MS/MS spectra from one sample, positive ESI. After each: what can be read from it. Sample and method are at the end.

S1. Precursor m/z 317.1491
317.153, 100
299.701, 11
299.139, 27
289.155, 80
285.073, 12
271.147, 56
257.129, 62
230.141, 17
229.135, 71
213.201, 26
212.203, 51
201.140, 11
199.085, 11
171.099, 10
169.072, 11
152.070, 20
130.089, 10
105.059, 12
Mass differences fit H2O to 299.139, CO to 289.155. Elutes at 4.0 min.

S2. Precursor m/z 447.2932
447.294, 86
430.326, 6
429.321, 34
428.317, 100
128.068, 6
Tentative composition C21H44NaO8+. Another ion of the same compound would help confirm this. Much of the strong signal is not assigned to this ion. Elutes at 4.1 min.

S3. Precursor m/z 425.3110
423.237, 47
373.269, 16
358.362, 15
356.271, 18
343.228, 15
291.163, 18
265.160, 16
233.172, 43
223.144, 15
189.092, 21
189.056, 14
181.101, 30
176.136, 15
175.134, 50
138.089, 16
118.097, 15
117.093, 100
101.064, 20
Tentative composition C21H45O8+. Much of the strong signal is not assigned to this ion. Elutes at 4.1 min.

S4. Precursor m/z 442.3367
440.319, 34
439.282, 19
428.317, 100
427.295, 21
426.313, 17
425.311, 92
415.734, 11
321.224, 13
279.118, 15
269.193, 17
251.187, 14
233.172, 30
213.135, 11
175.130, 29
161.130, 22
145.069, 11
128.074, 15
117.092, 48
Tentative composition C21H48NO8+. This scan alone may not settle the call. Much of the strong signal is not assigned to this ion. Elutes at 4.1 min.

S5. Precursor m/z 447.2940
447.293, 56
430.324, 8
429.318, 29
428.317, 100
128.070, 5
Tentative composition C21H44NaO8+. Another ion of the same compound would help confirm this. Much of the strong signal is not assigned to this ion. Elutes at 4.1 min.

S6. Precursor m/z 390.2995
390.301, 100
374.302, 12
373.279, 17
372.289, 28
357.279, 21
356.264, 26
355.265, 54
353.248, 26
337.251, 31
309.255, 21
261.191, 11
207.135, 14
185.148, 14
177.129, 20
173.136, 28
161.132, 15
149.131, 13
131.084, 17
The ion is C24H40NO3+. Elutes at 4.1 min.

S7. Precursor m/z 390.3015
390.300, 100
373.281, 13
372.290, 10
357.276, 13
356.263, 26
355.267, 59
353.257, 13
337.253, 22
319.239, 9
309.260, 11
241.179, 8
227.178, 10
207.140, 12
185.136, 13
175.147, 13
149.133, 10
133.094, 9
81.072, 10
The ion is C24H40NO3+. This scan alone may not settle the call. Elutes at 4.1 min.

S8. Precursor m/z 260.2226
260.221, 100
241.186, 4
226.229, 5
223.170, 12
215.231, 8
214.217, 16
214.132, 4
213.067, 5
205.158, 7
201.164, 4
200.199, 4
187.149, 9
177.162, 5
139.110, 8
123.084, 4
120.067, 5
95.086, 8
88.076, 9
Likely formula C14H29NO3 ([M+H]+, ion C14H30NO3+). Elutes at 4.1 min.

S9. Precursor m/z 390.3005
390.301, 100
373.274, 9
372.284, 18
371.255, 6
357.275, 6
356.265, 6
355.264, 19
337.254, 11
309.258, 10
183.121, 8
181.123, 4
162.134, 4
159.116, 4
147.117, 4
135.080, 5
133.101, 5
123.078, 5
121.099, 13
The ion is C24H40NO3+. Elutes at 4.1 min.

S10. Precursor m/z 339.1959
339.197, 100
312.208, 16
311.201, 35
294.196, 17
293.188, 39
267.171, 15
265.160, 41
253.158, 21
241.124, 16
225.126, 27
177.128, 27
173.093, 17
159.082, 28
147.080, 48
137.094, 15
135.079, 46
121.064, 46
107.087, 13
Mass differences fit CO to 311.201. Elutes at 4.1 min.

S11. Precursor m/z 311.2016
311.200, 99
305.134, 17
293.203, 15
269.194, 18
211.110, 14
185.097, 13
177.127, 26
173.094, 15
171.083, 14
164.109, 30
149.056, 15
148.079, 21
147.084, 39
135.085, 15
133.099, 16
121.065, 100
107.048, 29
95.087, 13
Tentative composition C21H27O2+. Possibly formed in the source. Elutes at 4.1 min.

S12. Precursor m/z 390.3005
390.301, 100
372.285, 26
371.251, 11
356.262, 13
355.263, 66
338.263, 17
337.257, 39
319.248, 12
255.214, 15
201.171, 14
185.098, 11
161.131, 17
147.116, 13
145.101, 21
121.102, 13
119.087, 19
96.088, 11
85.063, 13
The ion is C24H40NO3+. Elutes at 4.2 min.

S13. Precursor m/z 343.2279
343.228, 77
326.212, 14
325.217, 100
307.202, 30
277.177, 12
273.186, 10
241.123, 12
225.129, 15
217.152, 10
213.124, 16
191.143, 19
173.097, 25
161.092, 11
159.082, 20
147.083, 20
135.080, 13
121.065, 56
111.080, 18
Tentative composition C22H31O3+. Elutes at 4.2 min.
Peaks: m/z 111.080 C7H11O+; m/z 121.065 C8H9O+; m/z 135.080 C9H11O+; m/z 173.097 C12H13O+; m/z 191.143 C13H19O+; m/z 241.123 C16H17O2+; m/z 325.217 C22H29O2+ (loss of H2O); m/z 343.228 C22H31O3+ precursor

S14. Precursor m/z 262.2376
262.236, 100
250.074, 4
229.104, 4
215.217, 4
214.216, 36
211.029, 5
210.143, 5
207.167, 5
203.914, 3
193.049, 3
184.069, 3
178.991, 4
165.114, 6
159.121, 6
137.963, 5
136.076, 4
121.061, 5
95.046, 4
Tentative composition C14H32NO3+. Elutes at 4.2 min.

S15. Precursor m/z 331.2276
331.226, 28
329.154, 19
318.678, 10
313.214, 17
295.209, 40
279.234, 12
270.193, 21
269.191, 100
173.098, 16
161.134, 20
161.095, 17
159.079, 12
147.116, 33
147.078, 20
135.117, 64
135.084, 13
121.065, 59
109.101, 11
The ion is C21H31O3+. This scan alone may not settle the call. Elutes at 4.2 min.

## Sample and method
Species: Homo sapiens
MS platform: maXis
Study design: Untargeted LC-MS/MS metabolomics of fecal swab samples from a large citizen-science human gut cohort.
Clinical group: unhealthy (not otherwise specified)
Extract: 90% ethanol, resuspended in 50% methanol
Material: feces
Project: AmericanGut3K dataset
